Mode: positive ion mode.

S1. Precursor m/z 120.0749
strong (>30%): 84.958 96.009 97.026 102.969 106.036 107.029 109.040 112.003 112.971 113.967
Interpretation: Unknown. RT = 1.7 min

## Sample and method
Mass spectrometer: maXis
Study design: Skin swabs from Hadza people and from chimpanzees, plus environmental items such as repellents, were profiled by untargeted LC-MS/MS. The design compares skin of different body sites and species against control blanks.
Method: C18 reversed-phase, positive mode, maXis
Run type: blank
Project: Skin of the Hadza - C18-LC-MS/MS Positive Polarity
